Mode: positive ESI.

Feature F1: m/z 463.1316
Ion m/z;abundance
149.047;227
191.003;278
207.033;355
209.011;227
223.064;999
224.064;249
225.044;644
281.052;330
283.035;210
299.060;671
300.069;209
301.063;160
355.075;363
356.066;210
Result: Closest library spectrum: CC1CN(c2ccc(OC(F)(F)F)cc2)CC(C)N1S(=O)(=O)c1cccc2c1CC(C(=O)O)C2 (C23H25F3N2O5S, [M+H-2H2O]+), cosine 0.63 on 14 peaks; too weak to name it. RT = 392 s

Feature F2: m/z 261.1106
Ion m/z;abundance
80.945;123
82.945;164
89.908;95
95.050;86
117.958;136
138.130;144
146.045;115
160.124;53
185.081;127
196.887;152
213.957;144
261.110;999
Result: Ion formula probably C13H18NaO4+. A better scan would help confirm this. RT = 393 s

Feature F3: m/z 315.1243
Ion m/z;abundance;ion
103.072;77;
105.033;235;
149.060;999;C9H9O2+ loss of C9H10O3
150.064;278;
163.958;72;
168.999;75;
231.865;67;
237.187;62;
255.244;64;
264.156;74;
271.123;59;
303.191;64;
310.831;65;
313.273;96;
Result: Ion formula probably C18H19O5+. (p = 0.61). RT = 396 s.
Ranked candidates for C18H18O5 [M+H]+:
43% Diethylene glycol dibenzoate, O=C(OCCOCCOC(=O)c1ccccc1)c1ccccc1
57% other

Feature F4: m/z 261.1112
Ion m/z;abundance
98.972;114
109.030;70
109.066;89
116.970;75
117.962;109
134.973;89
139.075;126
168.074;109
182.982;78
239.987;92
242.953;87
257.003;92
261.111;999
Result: Ion formula probably C13H18NaO4+. A better scan would help confirm this. RT = 398 s

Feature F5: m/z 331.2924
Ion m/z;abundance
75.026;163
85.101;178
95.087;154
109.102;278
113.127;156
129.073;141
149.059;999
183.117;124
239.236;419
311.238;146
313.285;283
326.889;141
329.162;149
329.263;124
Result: Fragments with one fitting formula: 109.102 C8H13+, 85.101 C6H13+. RT = 401 s

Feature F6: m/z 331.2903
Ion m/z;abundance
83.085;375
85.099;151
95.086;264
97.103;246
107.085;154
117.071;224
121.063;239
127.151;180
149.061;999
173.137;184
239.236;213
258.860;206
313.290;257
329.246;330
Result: Fragments with one fitting formula: 117.071 C9H9+, 107.085 C8H11+, 95.086 C7H11+, 83.085 C6H11+. RT = 403 s

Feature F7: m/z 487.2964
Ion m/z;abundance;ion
131.121;39;
155.099;46;
227.124;60;
231.117;40;C18H15+
232.981;46;
245.137;62;
263.049;211;
319.101;96;
375.174;999;C21H28O4P+ loss of C8H16
376.180;141;
431.235;513;C25H36O4P+ loss of C4H8
432.236;165;
467.330;42;
485.351;46;
Result: Likely formula C29H43O4P ([M+H]+, ion C29H44O4P+). A better scan would help confirm this. (p = 0.75). RT = 404 s.
Ranked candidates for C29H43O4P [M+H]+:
35% CC(C)(C)c1cc2c(c(C(C)(C)C)c1)OP(=O)(O)Oc1c(cc(C(C)(C)C)cc1C(C)(C)C)C2
65% other

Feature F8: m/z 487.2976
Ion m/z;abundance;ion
183.082;200;
195.096;180;
239.082;145;
263.048;932;C13H12O4P+
264.043;206;
319.114;410;
338.122;134;
375.171;999;C21H28O4P+ loss of C8H16
376.179;331;C21H29O4P+•
431.234;819;C25H36O4P+ loss of C4H8
432.243;128;C25H37O4P+•
449.938;145;
485.290;136;
485.338;131;
Result: Ion formula probably C29H44O4P+. (p = 0.59). RT = 405 s.
Ranked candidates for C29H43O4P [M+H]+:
38% CC(C)(C)c1cc2c(c(C(C)(C)C)c1)OP(=O)(O)Oc1c(cc(C(C)(C)C)cc1C(C)(C)C)C2
62% other

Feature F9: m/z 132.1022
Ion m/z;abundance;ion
79.000;36;
86.097;999;C5H12N+ loss of CH2O2
87.097;28;
88.006;34;
92.905;53;
98.961;16;
101.010;56;
106.016;66;
113.058;30;
115.963;150;
117.972;20;
132.101;311;C6H14NO2+ precursor
Result: Tentatively Leucine, CC(C)CC(N)C(=O)O or a related isomer (C6H13NO2, [M+H]+). Likely class: Carboxylic acids and derivatives. (p = 0.52). RT = 419 s.
Ranked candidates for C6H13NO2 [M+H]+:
52% Leucine, CC(C)CC(N)C(=O)O
7% Isoleucine, CCC(C)C(N)C(=O)O
41% other

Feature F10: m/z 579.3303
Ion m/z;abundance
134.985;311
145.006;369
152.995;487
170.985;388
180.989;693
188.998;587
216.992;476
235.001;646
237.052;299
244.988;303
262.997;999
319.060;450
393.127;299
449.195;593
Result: Ion formula probably C28H52O10P+. RT = 420 s

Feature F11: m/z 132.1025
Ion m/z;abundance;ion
86.096;999;C5H12N+ loss of CH2O2
89.001;73;
98.996;47;
106.015;52;
107.011;54;
115.965;179;
132.103;237;C6H14NO2+ precursor
Result: Tentatively Leucine, CC(C)CC(N)C(=O)O or a related isomer (C6H13NO2, [M+H]+). Likely class: Carboxylic acids and derivatives. (p = 0.53). RT = 421 s.
Ranked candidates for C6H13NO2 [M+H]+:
53% Leucine, CC(C)CC(N)C(=O)O
6% Isoleucine, CCC(C)C(N)C(=O)O
41% other

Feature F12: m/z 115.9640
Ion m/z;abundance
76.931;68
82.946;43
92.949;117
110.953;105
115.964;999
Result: Reads as inorganic or metal-containing ion. (p = 0.65). RT = 421 s

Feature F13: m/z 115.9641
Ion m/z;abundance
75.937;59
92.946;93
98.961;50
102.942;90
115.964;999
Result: Reads as inorganic or metal-containing ion. (p = 0.65). RT = 422 s

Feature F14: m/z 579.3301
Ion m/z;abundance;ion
134.984;268;C3H4O4P+
145.006;310;
152.994;287;
180.991;656;C4H6O6P+
188.996;157;
216.991;354;C7H6O6P+
235.002;564;C7H8O7P+
237.054;288;C15H9O3+
244.986;216;C8H6O7P+
262.997;999;
319.058;566;
375.120;419;
393.133;310;C16H26O9P+ loss of C12H26O
449.196;576;C20H34O9P+ loss of C8H18O
Result: Ion formula probably C28H52O10P+. (p = 0.67). RT = 422 s

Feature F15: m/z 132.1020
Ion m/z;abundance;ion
80.106;35;
86.096;999;C5H12N+ loss of CH2O2
93.001;60;
97.010;60;
97.028;57;
98.003;65;
100.013;81;
115.055;57;
115.963;250;
117.959;35;
122.028;74;
122.971;42;
132.103;206;C6H14NO2+ precursor
Result: Tentatively Leucine, CC(C)CC(N)C(=O)O or a related isomer (C6H13NO2, [M+H]+). Likely class: Carboxylic acids and derivatives. (p = 0.51). RT = 422 s.
Ranked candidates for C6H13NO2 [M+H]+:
51% Leucine, CC(C)CC(N)C(=O)O
7% Isoleucine, CCC(C)C(N)C(=O)O
42% other

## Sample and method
Sample origin: Homo sapiens
MS platform: maXis
Preparation in this study: Stool extracted with 90% ethanol, diluted 2x, injected in 50% methanol; C18 reversed-phase UHPLC, Bruker maXis Impact QTOF, positive mode LC-MS/MS.
Cesarean delivery: No
Clinical group: rotavirus vaccine responder
Material: stool
Treatment: antibiotic use: <6 months
Extract: 90% ethanol
Title: CMI - UVA Fecal Metabolomics Rotavirus Dataset
